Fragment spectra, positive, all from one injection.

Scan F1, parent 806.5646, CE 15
strong (>30%): 184.073 [C5H15NO4P+]
medium (5-30%): 806.563 [C46H81NO8P+ (precursor)] 185.074 86.096 [C5H12N+]
weak (<5%): 736.360 124.999
Annotation?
Ion C46H81NO8P+, likely [M+H]+ of C46H80NO8P; structure open. Class: Glycerophospholipids. Confidence 0.88. The spectrum may be mixed. Eluted at 366 s.

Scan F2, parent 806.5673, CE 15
strong (>30%): 184.073 [C5H15NO4P+]
medium (5-30%): 806.569 [C46H81NO8P+ (precursor)] 86.097 [C5H12N+] 125.000 [C2H6O4P+] 185.078
Identity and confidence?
Ion C46H81NO8P+, likely [M+H]+ of C46H80NO8P; structure open. Class: Glycerophospholipids. Confidence 0.88. The spectrum may be mixed. Eluted at 374 s.

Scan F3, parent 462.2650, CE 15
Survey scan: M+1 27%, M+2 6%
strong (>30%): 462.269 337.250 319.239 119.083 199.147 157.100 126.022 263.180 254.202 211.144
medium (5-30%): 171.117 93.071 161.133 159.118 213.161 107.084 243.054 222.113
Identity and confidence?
Ion formula probably C26H40NO4S+. Eluted at 403 s.

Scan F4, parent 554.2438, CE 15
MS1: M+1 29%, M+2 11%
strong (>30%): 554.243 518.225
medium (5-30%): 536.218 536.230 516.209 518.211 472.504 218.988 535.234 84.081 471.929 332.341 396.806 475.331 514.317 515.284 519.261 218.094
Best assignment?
Losses from the precursor: 2 H2O to 518.225. Eluted at 403 s.

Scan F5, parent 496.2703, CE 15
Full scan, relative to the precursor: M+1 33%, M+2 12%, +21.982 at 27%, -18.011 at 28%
strong (>30%): 335.234 126.022 [C2H8NO3S+] 460.248 293.224 185.132 [C14H17+] 371.261 353.249 [C24H33O2+]
medium (5-30%): 325.252 [C23H33O+] 163.114 229.164 169.101 [C13H13+] 199.152 [C12H23S+] 145.103 478.251 353.240 [C20H35NO2S+•] 108.010 141.070 [C11H9+] 155.086 [C12H11+]
What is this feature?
Ion formula probably C26H42NO6S+. Class: Steroids and steroid derivatives. Confidence 0.80. Eluted at 417 s.
Ranked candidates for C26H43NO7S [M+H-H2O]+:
- 7-oxo-taurodeoxycholate, CC(CCC(=O)NCCS(=O)(=O)O)C1CCC2C3C(=O)CC4CC(O)CCC4(C)C3CC(O)C12C, p=0.15
- other, p=0.85

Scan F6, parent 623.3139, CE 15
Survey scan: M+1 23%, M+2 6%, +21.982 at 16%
strong (>30%): 623.314 [C27H53NaO12P+ (precursor)] 443.252 [C21H41NaO6P+] 341.305 [C21H41O3+]
medium (5-30%): 283.022 444.255 265.007 283.014 525.373 261.128 [C19H17O+] 461.255 [C26H37O7+] 342.310 109.102 [C8H13+] 524.361 81.070 [C6H9+] 363.288 527.376 91.055 [C7H7+] 527.394
What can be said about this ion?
A weak lead: LPI 18:0, C27H53O12P, [M+Na]+. Confidence 0.53. Eluted at 467 s.

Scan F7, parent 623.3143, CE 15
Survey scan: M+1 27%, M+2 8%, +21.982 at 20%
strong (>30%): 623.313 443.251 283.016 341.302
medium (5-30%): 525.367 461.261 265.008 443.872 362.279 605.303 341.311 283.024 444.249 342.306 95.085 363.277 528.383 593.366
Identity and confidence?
Ion formula probably C27H53NaO12P+. Eluted at 473 s.

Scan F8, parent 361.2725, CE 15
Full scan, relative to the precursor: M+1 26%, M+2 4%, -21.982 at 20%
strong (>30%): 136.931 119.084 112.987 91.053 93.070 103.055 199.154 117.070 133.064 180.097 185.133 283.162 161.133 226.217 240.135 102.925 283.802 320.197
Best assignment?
Ion formula probably C23H37O3+. Some main peaks are unassigned, so the spectrum may be mixed. Eluted at 483 s.

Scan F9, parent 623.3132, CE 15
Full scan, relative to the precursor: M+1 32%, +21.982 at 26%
strong (>30%): 443.251 623.308 341.305 [C21H41O3+] 623.321 [C27H53NaO12P+ (precursor)] 283.018 [C6H13NaO9P+]
medium (5-30%): 525.371 444.253 342.311 261.129 [C19H17O+] 461.263 [C21H43NaO7P+] 261.123 [C10H23NaO4P+] 265.013 527.379 363.287 [C21H40NaO3+] 439.342 131.087 [C10H11+] 265.007 359.101
What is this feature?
The ion is C27H53NaO12P+. Class: Glycerophospholipids. Confidence 0.99. Eluted at 491 s.

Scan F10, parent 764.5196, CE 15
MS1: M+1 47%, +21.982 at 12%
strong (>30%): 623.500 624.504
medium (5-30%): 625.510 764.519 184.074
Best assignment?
The ion is C43H75NO8P+. Eluted at 499 s.

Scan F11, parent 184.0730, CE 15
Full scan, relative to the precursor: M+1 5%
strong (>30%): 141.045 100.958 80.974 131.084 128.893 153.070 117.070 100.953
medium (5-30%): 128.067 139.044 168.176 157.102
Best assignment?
Ion formula probably C5H15NO4P+. A better scan would help confirm this. Some main peaks are unassigned, so the spectrum may be mixed. Eluted at 505 s.

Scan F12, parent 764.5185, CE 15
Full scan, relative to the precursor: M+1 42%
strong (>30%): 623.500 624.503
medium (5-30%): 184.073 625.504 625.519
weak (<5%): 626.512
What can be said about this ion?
The ion is C43H75NO8P+. Eluted at 532 s.

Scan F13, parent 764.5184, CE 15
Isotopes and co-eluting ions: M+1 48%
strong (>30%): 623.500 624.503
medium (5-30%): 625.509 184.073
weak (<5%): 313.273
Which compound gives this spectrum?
The ion is C43H75NO8P+. Eluted at 540 s.

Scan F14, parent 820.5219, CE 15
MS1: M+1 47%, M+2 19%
strong (>30%): 820.522 [C42H81KNNaO8P+ (precursor)] 184.073 761.448 [C39H72KNaO8P+]
medium (5-30%): 762.454 763.451 86.097 [C5H12N+] 124.999
weak (<5%): 185.075 637.451 637.465
Best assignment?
Ion formula probably C42H81KNNaO8P+. This ion alone may not settle the call. Confidence 0.61. Eluted at 584 s.

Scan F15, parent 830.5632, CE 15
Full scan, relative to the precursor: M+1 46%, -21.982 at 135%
strong (>30%): 830.563 [C46H82NNaO8P+ (precursor)] 647.498 771.488 648.501
medium (5-30%): 184.074 647.487 772.495 649.505 771.504 146.982 [C2H5NaO4P+] 646.483 625.521 125.000 773.495 771.467
weak (<5%): 339.287 [C19H40NaO3+] 86.096 [C5H12N+] 626.518 [C40H68NO4+]
Which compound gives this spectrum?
Likely the lipid PC 38:5 (C46H82NO8P, [M+Na]+). Confidence 0.87. Eluted at 585 s.

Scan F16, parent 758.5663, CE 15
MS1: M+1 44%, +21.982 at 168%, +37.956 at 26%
strong (>30%): 184.074 [C5H15NO4P+]
medium (5-30%): 758.567 [C42H81NO8P+ (precursor)] 86.097 [C5H12N+] 125.000 [C2H6O4P+] 185.077
Identity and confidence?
A weak lead: PC 34:2, C42H80NO8P, [M+H]+. Confidence 0.54. Eluted at 596 s.

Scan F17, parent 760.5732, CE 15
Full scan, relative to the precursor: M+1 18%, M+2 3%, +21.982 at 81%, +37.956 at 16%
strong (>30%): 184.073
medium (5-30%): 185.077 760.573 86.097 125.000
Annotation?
A weak lead: PC 34:2, C42H80NO8P, [M+H]+. What was isolated is the M+2 isotope of that ion. Confidence 0.50. Eluted at 599 s.

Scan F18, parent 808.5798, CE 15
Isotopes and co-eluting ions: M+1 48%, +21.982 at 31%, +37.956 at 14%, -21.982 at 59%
strong (>30%): 184.073 [C5H15NO4P+] 808.577 [C46H83NO8P+ (precursor)]
medium (5-30%): 624.499 86.096 [C5H12N+] 748.492 125.000 [C2H6O4P+]
weak (<5%): 185.078
Identity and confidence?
A weak lead: PC 38:5, C46H82NO8P, [M+H]+. Confidence 0.55. Eluted at 600 s.

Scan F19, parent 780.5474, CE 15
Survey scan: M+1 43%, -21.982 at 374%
strong (>30%): 780.548 [C42H80NNaO8P+ (precursor)] 597.482 721.474 [C39H71NaO8P+]
medium (5-30%): 598.484 184.073 575.501 722.477 146.982 [C2H5NaO4P+]
weak (<5%): 599.488 576.502 86.096 [C5H12N+] 723.476 465.237 [C23H39NaO6P+]
Best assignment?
A weak lead: PC 34:2, C42H80NO8P, [M+Na]+. Confidence 0.60. Eluted at 605 s.

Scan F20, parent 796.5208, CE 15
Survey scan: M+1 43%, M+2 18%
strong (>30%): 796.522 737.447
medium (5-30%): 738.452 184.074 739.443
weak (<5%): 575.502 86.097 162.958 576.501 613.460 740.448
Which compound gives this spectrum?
The ion is C42H80KNO8P+. This ion alone may not settle the call. Eluted at 606 s.

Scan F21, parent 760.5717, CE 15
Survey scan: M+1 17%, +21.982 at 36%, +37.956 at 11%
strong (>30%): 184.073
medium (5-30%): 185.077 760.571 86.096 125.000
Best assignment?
Likely the lipid PC 34:2 (C42H80NO8P, [M+H]+). What was isolated is the M+2 isotope of that ion. Confidence 0.86. Eluted at 608 s.

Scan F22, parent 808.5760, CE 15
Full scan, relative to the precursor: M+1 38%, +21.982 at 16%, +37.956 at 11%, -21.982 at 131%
strong (>30%): 184.073
medium (5-30%): 624.502 808.570 808.588 [C44H84NNaO8P+ (precursor)] 86.097 [C5H12N+] 625.507 748.494 749.497
weak (<5%): 185.077 806.565 623.494 602.520
Best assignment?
Ion formula probably C44H84NNaO8P+. Class: Glycerophospholipids. A better scan would help confirm this. Confidence 0.89. Eluted at 609 s.

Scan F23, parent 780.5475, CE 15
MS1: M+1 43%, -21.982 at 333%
strong (>30%): 780.547 [C42H80NNaO8P+ (precursor)] 597.482 721.474 [C39H71NaO8P+]
medium (5-30%): 598.486 722.476 575.501 146.982 [C2H5NaO4P+] 184.073 576.503
weak (<5%): 723.478 599.493 465.234
Best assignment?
A weak lead: PC 34:2, C42H80NO8P, [M+Na]+. Confidence 0.60. Eluted at 613 s.

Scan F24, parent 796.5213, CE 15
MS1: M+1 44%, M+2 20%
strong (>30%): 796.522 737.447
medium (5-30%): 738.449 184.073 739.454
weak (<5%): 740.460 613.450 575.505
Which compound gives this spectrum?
The ion is C42H80KNO8P+. This ion alone may not settle the call. Eluted at 614 s.

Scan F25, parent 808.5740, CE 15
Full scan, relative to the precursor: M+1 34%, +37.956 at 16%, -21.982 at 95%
strong (>30%): 184.073 624.500 808.570 748.492 749.500
medium (5-30%): 625.501 602.520 146.983 [C2H5NaO4P+] 748.507 625.516 806.559 626.516 623.497 750.502 603.527 627.516 603.514 751.523 [C41H77NaO8P+]
Which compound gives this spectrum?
Ion formula probably C44H84NNaO8P+. Class: Glycerophospholipids. A better scan would help confirm this. Confidence 0.72. Eluted at 618 s.

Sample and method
Mass spectrometer: Waters SYNAPT G2-S
